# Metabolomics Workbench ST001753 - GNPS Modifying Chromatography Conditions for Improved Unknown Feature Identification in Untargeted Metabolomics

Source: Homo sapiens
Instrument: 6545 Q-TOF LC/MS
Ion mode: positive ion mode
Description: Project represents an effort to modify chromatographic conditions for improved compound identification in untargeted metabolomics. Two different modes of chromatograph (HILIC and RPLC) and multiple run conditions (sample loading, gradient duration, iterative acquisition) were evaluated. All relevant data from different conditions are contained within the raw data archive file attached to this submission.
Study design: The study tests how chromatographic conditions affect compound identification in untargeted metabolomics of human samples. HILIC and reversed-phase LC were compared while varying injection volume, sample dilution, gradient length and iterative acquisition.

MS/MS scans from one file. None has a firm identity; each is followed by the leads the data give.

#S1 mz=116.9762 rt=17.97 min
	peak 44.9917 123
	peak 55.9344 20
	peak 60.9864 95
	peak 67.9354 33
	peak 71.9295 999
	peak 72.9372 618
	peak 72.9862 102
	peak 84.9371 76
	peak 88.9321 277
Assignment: Reads as inorganic or metal-containing ion. Estimated probability 0.80.

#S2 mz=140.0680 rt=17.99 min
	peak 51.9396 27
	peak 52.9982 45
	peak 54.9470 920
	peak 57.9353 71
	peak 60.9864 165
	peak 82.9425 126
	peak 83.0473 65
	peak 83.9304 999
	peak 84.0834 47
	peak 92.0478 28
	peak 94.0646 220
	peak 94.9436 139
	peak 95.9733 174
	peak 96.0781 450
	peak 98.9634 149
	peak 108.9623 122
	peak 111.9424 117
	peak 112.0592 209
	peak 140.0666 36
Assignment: Precursor loses CO2 to 96.0781. Formula: undetermined. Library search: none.

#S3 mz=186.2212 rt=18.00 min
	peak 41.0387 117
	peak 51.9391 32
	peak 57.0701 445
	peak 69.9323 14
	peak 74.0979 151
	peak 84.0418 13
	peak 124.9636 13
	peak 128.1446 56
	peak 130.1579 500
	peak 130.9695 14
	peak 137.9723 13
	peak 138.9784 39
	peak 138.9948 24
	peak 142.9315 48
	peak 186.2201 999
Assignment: Ion formula probably C12H28N+. This spectrum alone may not be enough to confirm it. Estimated probability 0.84.
Peak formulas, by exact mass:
  m/z 186.2201 C12H28N+ precursor
  m/z 130.1579 C8H20N+ (loss of C4H8)
  m/z 57.0701 C4H9+
  m/z 41.0387 C3H5+

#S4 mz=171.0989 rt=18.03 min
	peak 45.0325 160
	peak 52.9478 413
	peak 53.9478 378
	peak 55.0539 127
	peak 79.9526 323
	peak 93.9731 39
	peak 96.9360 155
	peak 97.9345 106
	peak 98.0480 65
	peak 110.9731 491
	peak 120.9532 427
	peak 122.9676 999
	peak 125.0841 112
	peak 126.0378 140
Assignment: Small ions: 45.0325 C2H5O+. Formula: undetermined. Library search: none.

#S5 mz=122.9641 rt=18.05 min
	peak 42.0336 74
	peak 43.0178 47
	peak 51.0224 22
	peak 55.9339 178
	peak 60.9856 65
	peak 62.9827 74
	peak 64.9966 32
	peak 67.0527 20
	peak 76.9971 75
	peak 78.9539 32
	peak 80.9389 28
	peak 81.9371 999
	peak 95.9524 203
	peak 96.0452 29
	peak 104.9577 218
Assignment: Reads as inorganic or metal-containing ion. Estimated probability 0.80.

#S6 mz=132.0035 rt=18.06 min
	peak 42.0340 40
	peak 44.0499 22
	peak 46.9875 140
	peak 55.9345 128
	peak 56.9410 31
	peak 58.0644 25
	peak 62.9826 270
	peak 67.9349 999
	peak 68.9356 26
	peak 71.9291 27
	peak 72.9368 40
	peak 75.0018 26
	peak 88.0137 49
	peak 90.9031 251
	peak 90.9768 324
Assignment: Reads as inorganic or metal-containing ion. Estimated probability 0.80.

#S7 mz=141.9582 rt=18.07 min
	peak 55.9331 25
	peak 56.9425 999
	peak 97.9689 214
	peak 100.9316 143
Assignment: Reads as inorganic or metal-containing ion. Estimated probability 0.80.

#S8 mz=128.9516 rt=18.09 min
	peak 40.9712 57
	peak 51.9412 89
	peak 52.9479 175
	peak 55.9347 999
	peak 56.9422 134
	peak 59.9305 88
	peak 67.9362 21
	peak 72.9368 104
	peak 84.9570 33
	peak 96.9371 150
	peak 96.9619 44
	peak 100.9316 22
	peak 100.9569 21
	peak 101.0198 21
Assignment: Reads as inorganic or metal-containing ion. Estimated probability 0.80.

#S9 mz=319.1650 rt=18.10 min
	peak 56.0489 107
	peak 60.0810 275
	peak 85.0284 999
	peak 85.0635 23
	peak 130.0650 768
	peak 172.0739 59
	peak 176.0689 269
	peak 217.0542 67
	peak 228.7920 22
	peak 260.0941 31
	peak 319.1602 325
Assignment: [M+H]+ of C17H22N2O4; best candidate, uncertain: C[N+](C)(C)CC(CC(=O)[O-])OC(=O)Cc1c[nH]c2ccccc12. Estimated probability 0.60.
Peak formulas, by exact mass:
  m/z 130.0650 C9H8N+
  m/z 85.0284 C4H5O2+
  m/z 60.0810 C3H10N+
  m/z 56.0489 C3H6N+
Candidates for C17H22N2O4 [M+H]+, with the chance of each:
  C[N+](C)(C)CC(CC(=O)[O-])OC(=O)Cc1c[nH]c2ccccc12, p=60%
  not listed, p=40%

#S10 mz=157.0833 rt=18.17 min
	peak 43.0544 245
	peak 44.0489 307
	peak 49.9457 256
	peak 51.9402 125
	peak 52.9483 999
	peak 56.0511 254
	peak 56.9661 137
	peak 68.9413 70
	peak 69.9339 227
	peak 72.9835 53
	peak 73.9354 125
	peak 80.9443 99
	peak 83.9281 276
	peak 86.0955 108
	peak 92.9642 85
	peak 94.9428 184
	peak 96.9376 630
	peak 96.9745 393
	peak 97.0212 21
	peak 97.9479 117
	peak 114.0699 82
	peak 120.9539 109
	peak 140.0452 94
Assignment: Small ions: 43.0544 C3H7+. Formula: undetermined. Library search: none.

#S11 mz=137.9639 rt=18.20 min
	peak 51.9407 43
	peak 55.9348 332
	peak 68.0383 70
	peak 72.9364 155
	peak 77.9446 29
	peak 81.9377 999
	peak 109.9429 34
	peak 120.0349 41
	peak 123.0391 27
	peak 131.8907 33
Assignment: Reads as inorganic or metal-containing ion. Estimated probability 0.80.

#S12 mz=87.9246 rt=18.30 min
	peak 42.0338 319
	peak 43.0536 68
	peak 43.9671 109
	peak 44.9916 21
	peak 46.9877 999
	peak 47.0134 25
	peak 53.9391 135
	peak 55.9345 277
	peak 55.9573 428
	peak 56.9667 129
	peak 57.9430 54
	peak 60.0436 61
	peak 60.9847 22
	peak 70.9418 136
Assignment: Reads as inorganic or metal-containing ion. Estimated probability 0.80.

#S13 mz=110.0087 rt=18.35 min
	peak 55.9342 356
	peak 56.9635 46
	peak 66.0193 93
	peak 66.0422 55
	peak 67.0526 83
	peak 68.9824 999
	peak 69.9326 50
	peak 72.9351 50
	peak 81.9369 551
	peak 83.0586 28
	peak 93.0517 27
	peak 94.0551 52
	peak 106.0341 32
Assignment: Reads as inorganic or metal-containing ion. Estimated probability 0.80.

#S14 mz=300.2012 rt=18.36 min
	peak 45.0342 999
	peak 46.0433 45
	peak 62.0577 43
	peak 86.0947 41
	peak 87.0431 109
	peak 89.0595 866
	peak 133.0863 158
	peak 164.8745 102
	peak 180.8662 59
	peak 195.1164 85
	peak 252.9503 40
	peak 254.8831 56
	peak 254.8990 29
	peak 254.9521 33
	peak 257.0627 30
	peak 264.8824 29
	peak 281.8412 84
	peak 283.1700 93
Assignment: [M+NH4]+ of C12H26O7, probably Hexaethylene glycol, OCCOCCOCCOCCOCCOCCO. Estimated probability 0.88.
Peak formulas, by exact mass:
  m/z 133.0863 C6H13O3+ from *CCOCCOCCO
  m/z 89.0595 C4H9O2+ from *CCOCCO
  m/z 87.0431 C4H7O2+
  m/z 45.0342 C2H5O+
Candidates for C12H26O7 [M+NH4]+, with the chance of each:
  Hexaethylene glycol, OCCOCCOCCOCCOCCOCCO, p=88%
  not listed, p=12%

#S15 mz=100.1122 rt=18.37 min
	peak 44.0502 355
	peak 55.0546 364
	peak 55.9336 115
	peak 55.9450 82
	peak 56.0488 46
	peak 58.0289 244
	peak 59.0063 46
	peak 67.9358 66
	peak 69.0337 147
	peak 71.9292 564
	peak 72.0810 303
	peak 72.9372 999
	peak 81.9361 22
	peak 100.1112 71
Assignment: Ion C6H14N+, likely [M+H]+ of C6H13N; structure open. Some main peaks are unassigned, so the spectrum may be mixed.

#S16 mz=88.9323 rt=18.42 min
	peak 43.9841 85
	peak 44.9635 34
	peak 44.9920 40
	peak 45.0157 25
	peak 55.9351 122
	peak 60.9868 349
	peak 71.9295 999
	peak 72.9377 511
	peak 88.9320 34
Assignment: Reads as inorganic or metal-containing ion. Estimated probability 0.80.

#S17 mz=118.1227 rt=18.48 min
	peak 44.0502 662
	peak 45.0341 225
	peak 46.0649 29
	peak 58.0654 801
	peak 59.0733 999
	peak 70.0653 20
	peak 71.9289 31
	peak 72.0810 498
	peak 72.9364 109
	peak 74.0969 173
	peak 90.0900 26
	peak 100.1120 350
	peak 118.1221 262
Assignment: [M+H]+ of C6H15NO, probably N,N-Diethylethanolamine, CCN(CC)CCO. Likely class: Organonitrogen compounds. Estimated probability 0.80.
Peak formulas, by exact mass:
  m/z 118.1221 C6H16NO+ precursor
  m/z 100.1120 C6H14N+ (loss of H2O)
  m/z 74.0969 C4H12N+ (loss of C2H4O)
  m/z 72.0810 C4H10N+ (loss of C2H6O)
  m/z 58.0654 C3H8N+ (loss of C3H8O)
  m/z 45.0341 C2H5O+ (loss of C4H11N)
  m/z 44.0502 C2H6N+ (loss of C4H10O)
Candidates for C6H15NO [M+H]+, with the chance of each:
  N,N-Diethylethanolamine, CCN(CC)CCO, p=80%
  not listed, p=20%

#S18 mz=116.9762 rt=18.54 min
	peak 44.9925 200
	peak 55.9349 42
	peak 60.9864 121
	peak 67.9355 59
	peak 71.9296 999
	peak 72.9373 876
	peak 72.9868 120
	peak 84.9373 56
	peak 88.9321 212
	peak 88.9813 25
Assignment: Reads as inorganic or metal-containing ion. Estimated probability 0.80.

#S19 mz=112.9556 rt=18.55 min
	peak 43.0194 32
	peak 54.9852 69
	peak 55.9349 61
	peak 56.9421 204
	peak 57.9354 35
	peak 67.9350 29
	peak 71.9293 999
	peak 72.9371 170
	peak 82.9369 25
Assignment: Reads as inorganic or metal-containing ion. Estimated probability 0.80.
